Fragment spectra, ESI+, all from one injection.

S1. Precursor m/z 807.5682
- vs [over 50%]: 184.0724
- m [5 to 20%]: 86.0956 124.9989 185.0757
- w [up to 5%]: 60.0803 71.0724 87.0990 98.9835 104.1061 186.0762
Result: Probably PC 38:6, C46H80NO8P, as [M+H]+. The selected precursor is its M+1 isotope peak. Estimated probability 0.88. Elutes at 16.6 min.

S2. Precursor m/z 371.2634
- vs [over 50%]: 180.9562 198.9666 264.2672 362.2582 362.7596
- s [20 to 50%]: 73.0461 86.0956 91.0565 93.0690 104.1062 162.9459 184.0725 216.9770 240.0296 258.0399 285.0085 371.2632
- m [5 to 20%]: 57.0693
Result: Low-mass fragments fit 104.1062 C5H14NO+, 93.0690 C7H9+, 86.0956 C5H12N+, 57.0693 C4H9+. No formula scored well. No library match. Elutes at 16.6 min.

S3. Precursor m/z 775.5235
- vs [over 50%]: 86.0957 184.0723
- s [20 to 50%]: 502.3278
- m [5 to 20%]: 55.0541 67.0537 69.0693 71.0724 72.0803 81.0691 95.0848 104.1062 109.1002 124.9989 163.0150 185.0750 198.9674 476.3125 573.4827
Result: Low-mass fragments fit 109.1002 C8H13+, 104.1062 C5H14NO+, 95.0848 C7H11+, 86.0957 C5H12N+, 81.0691 C6H9+, 72.0803 C4H10N+, 69.0693 C5H9+, 67.0537 C5H7+, 55.0541 C4H7+. No formula scored well. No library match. Elutes at 16.6 min.

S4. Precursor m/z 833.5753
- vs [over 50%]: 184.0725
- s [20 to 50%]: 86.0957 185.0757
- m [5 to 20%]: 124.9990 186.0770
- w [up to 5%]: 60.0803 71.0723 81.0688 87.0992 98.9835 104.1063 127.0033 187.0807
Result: Best ion formula, uncertain: C47H82N2O8P+. This ion alone may not settle the call. Estimated probability 0.59. Elutes at 16.6 min.
Assigned peaks: 184.0725 = C5H15NO4P+ | 124.9990 = C2H6O4P+ | 86.0957 = C5H12N+ | 60.0803 = C3H10N+

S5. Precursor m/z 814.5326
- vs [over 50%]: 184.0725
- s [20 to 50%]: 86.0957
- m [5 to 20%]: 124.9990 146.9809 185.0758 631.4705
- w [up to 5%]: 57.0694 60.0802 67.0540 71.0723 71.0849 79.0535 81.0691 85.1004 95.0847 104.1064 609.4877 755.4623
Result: Best ion formula, uncertain: C45H78NNaO8P+. Estimated probability 0.67. Elutes at 16.6 min.
Assigned peaks: 146.9809 = C2H5NaO4P+ | 86.0957 = C5H12N+

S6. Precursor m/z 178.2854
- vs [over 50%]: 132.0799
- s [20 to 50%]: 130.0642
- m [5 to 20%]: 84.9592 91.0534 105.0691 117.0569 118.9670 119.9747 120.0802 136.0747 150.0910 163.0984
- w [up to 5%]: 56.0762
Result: No formula scored well. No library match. Elutes at 16.6 min.

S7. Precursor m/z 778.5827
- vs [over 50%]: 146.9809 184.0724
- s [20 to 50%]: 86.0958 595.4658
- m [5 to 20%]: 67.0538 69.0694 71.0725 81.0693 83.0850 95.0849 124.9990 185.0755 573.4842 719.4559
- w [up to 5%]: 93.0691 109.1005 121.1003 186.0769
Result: Low-mass fragments fit 95.0849 C7H11+, 86.0958 C5H12N+, 83.0850 C6H11+, 81.0693 C6H9+, 69.0694 C5H9+, 67.0538 C5H7+. No formula scored well. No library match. Elutes at 16.7 min.

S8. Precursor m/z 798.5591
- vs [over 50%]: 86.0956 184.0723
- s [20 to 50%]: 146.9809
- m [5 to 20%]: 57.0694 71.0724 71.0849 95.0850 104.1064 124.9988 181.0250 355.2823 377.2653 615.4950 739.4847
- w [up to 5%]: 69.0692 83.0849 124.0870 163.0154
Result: Best ion formula, uncertain: C42H82NNaO9P+. This ion alone may not settle the call. Estimated probability 0.85. Elutes at 16.7 min.
Assigned peaks: 739.4847 = C39H73NaO9P+ (C3H9N lost) | 615.4950 = C39H67O5+ (C3H15NNaO4P lost) | 377.2653 = C23H37O4+ | 355.2823 = C21H39O4+ | 146.9809 = C2H5NaO4P+ | 104.1064 = C5H14NO+ | 95.0850 = C7H11+ | 86.0956 = C5H12N+ | 83.0849 = C6H11+ | 71.0849 = C5H11+ | 69.0692 = C5H9+ | 57.0694 = C4H9+

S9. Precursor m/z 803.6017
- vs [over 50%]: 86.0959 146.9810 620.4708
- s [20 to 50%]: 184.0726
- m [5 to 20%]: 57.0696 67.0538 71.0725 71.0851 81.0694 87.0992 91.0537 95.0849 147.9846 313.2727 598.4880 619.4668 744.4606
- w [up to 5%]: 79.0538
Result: Tentatively the lipid SM 40:4;O2 (C45H85N2O6P, [M+Na]+). Estimated probability 0.67. Elutes at 16.7 min.
Assigned peaks: 598.4880 = C33H70NNaO4P+ | 146.9810 = C2H5NaO4P+ | 95.0849 = C7H11+ | 91.0537 = C7H7+ | 86.0959 = C5H12N+ | 81.0694 = C6H9+ | 79.0538 = C6H7+ | 71.0851 = C5H11+ | 67.0538 = C5H7+ | 57.0696 = C4H9+

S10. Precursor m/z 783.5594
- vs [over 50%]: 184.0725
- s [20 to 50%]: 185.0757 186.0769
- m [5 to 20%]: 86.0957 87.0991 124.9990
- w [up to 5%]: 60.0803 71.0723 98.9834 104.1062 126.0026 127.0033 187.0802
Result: Best ion formula, uncertain: C41H81N2NaO8P+. This ion alone may not settle the call. Estimated probability 0.68. Elutes at 16.7 min.
Assigned peaks: 86.0957 = C5H12N+ | 60.0803 = C3H10N+

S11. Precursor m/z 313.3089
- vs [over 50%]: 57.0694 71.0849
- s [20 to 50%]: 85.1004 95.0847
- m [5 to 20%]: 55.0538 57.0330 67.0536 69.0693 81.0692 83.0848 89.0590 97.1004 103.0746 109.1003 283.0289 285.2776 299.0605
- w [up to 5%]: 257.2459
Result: Ion C20H41O2+, likely [M+H]+ of C20H40O2; structure open. Estimated probability 0.98. Elutes at 16.7 min.
Assigned peaks: 285.2776 = C18H37O2+ (C2H4 lost) | 109.1003 = C8H13+ | 103.0746 = C5H11O2+ | 97.1004 = C7H13+ | 95.0847 = C7H11+ | 85.1004 = C6H13+ | 83.0848 = C6H11+ | 81.0692 = C6H9+ | 71.0849 = C5H11+ | 69.0693 = C5H9+ | 67.0536 = C5H7+ | 57.0694 = C4H9+ | 57.0330 = C3H5O+ | 55.0538 = C4H7+
Possible structures for C20H40O2 [M+H]+ (probability): 30% ethyl stearate, CCCCCCCCCCCCCCCCCC(=O)OCC | 70% something else

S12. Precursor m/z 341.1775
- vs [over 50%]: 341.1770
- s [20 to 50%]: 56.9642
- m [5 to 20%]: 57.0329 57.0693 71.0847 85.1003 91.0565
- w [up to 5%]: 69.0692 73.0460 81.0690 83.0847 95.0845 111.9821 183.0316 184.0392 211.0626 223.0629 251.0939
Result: Low-mass fragments fit 95.0845 C7H11+, 85.1003 C6H13+, 83.0847 C6H11+, 81.0690 C6H9+, 71.0847 C5H11+, 69.0692 C5H9+, 57.0693 C4H9+, 57.0329 C3H5O+. No formula scored well. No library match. Elutes at 16.7 min.

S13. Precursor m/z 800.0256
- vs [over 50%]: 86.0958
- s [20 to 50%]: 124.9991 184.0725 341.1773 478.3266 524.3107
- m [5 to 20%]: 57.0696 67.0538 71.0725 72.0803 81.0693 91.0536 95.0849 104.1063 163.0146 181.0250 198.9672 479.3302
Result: Low-mass fragments fit 104.1063 C5H14NO+, 95.0849 C7H11+, 91.0536 C7H7+, 86.0958 C5H12N+, 81.0693 C6H9+, 72.0803 C4H10N+, 67.0538 C5H7+, 57.0696 C4H9+. No formula scored well. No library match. Elutes at 16.7 min.

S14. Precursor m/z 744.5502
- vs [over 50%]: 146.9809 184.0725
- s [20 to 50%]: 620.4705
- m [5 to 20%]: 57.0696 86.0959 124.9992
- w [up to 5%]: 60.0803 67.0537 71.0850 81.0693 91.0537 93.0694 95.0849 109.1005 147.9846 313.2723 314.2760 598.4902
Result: Ion C41H79NO8P+, likely [M+H]+ of C41H78NO8P; structure open. Class: Glycerophospholipids. Estimated probability 0.90. Elutes at 16.7 min.
Assigned peaks: 184.0725 = C5H15NO4P+ | 124.9992 = C2H6O4P+ | 95.0849 = C7H11+ | 86.0959 = C5H12N+ | 57.0696 = C4H9+

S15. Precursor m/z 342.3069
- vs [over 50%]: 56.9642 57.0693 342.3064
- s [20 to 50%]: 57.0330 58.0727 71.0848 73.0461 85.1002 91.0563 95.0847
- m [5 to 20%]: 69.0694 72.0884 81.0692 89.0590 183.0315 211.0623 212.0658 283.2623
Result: Ion formula C21H41O3+; adduct and structure open. The selected precursor is its M+1 isotope peak. Elutes at 16.7 min.

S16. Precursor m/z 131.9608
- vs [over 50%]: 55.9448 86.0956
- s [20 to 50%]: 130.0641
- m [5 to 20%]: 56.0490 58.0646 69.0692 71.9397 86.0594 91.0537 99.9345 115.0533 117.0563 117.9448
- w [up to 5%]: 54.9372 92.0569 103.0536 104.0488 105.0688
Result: Likely inorganic or metal-containing ion. This scan alone may not settle the call. Estimated probability 0.78. Elutes at 16.7 min.

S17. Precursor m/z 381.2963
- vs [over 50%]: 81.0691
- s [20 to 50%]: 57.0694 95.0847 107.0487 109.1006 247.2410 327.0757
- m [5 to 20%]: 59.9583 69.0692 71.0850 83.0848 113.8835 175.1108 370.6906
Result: Best ion formula, uncertain: C21H42NaO4+. This ion alone may not settle the call. Estimated probability 0.68. Elutes at 16.7 min.
Assigned peaks: 247.2410 = C18H31+ (C3H11NaO4 lost) | 109.1006 = C8H13+ | 107.0487 = C7H7O+ | 95.0847 = C7H11+ | 83.0848 = C6H11+ | 81.0691 = C6H9+ | 71.0850 = C5H11+ | 69.0692 = C5H9+ | 57.0694 = C4H9+

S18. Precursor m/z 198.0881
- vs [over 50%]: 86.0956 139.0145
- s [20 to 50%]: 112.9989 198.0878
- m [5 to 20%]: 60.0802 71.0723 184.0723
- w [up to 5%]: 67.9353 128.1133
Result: Ion formula C6H17NO4P+; adduct and structure open. Estimated probability 1.00. Elutes at 16.8 min.
Assigned peaks: 198.0878 = C6H17NO4P+ (precursor) | 184.0723 = C5H15NO4P+ (CH2 lost) | 139.0145 = C3H8O4P+ (C3H9N lost) | 112.9989 = CH6O4P+ (C5H11N lost) | 86.0956 = C5H12N+ (CH5O4P lost) | 60.0802 = C3H10N+ (C3H7O4P lost)
Possible structures for C6H16NO4P [M+H]+ (probability): 30% 2-[hydroxy(methoxy)phosphoryl]oxyethyl-trimethylazanium, COP(=O)([O-])OCC[N+](C)(C)C | 70% something else

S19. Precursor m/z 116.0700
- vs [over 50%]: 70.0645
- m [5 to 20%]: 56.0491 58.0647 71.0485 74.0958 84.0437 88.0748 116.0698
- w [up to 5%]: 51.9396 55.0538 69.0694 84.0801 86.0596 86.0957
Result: Likely Proline, O=C(O)C1CCCN1 (C5H9NO2, [M+H]+). Estimated probability 0.70. Elutes at 16.8 min.
Assigned peaks: 116.0698 = C5H10NO2+ (precursor) | 88.0748 = C4H10NO+ (CO lost) | 84.0437 = C4H6NO+ (CH4O lost) | 71.0485 = C4H7O+ (CH3NO lost) | 70.0645 = C4H8N+ pyrrolinium (proline/pyrrolidine immonium) | 58.0647 = C3H8N+ (C2H2O2 lost) | 56.0491 = C3H6N+ (C2H4O2 lost)
Possible structures for C5H9NO2 [M+H]+ (probability): 70% Proline, O=C(O)C1CCCN1 | 30% something else

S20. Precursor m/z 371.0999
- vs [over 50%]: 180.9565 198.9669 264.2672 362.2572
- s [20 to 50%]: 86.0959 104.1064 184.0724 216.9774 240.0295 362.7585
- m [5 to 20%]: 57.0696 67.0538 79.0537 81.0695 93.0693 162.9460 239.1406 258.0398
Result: Low-mass fragments fit 104.1064 C5H14NO+, 93.0693 C7H9+, 86.0959 C5H12N+, 81.0695 C6H9+, 79.0537 C6H7+, 67.0538 C5H7+, 57.0696 C4H9+. No formula scored well. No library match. Elutes at 16.8 min.

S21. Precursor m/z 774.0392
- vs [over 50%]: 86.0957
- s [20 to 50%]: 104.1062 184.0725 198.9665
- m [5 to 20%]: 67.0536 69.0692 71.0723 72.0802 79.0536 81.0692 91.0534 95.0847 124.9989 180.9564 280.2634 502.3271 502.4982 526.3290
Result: Low-mass fragments fit 104.1062 C5H14NO+, 95.0847 C7H11+, 91.0534 C7H7+, 86.0957 C5H12N+, 81.0692 C6H9+, 79.0536 C6H7+, 72.0802 C4H10N+, 69.0692 C5H9+, 67.0536 C5H7+. No formula scored well. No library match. Elutes at 16.9 min.

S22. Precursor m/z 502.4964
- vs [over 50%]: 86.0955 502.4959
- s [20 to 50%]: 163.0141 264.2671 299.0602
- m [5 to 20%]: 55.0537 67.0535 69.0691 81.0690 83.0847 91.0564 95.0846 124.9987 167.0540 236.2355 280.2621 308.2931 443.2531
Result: Ion C34H64NO+, likely [M+H-2H2O]+ of C34H67NO3; structure open. Estimated probability 0.76. Elutes at 16.9 min.
Assigned peaks: 502.4959 = C34H64NO+ (precursor) | 308.2931 = C20H38NO+ (C14H26 lost) | 280.2621 = C18H34NO+ | 264.2671 = C18H34N+ | 236.2355 = C16H30N+ | 95.0846 = C7H11+ | 86.0955 = C5H12N+ | 83.0847 = C6H11+ | 81.0690 = C6H9+ | 69.0691 = C5H9+ | 67.0535 = C5H7+ | 55.0537 = C4H7+

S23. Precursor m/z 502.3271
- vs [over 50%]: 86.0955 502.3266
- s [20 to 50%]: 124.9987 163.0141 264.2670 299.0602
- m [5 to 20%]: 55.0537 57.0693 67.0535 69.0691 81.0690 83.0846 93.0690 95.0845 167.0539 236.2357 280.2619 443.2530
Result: Best ion formula, uncertain: C26H49NO6P+. Estimated probability 0.87. Elutes at 16.9 min.
Assigned peaks: 502.3266 = C26H49NO6P+ (precursor) | 443.2530 = C23H40O6P+ (C3H9N lost) | 280.2619 = C18H34NO+ | 264.2670 = C18H34N+ | 236.2357 = C16H30N+ | 163.0141 = C5H8O4P+ | 124.9987 = C2H6O4P+ | 95.0845 = C7H11+ | 93.0690 = C7H9+ | 86.0955 = C5H12N+ | 83.0846 = C6H11+ | 81.0690 = C6H9+ | 69.0691 = C5H9+ | 67.0535 = C5H7+ | 57.0693 = C4H9+ | 55.0537 = C4H7+

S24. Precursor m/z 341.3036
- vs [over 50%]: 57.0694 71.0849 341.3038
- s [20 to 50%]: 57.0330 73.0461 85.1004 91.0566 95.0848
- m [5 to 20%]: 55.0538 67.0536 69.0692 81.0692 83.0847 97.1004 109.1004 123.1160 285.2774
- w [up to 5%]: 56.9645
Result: Probably MG 18:0, C21H42O4, as [M+H-H2O]+. Estimated probability 0.83. Elutes at 16.9 min.
Assigned peaks: 341.3038 = C21H41O3+ (precursor) | 285.2774 = C18H37O2+ (C3H4O lost) | 123.1160 = C9H15+ | 109.1004 = C8H13+ | 97.1004 = C7H13+ | 95.0848 = C7H11+ | 85.1004 = C6H13+ | 83.0847 = C6H11+ | 81.0692 = C6H9+ | 71.0849 = C5H11+ | 69.0692 = C5H9+ | 67.0536 = C5H7+ | 57.0694 = C4H9+ | 57.0330 = C3H5O+ | 55.0538 = C4H7+

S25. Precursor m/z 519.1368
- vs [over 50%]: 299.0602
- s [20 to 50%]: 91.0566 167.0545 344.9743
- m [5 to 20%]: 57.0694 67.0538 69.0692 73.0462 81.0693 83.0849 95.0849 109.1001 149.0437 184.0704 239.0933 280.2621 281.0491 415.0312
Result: Likely siloxane background ion. Estimated probability 0.95. Elutes at 16.9 min.

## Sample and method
Species: Homo sapiens
MS platform: Orbitrap Fusion Lumos
Preparation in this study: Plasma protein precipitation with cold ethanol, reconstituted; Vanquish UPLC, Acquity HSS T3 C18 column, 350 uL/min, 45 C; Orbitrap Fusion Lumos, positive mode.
This injection: group: suite 1 material B; material: plasma (NIST RM 8231 suite); method: C18 HSS T3, positive mode; extract: cold ethanol protein precipitation
Dataset: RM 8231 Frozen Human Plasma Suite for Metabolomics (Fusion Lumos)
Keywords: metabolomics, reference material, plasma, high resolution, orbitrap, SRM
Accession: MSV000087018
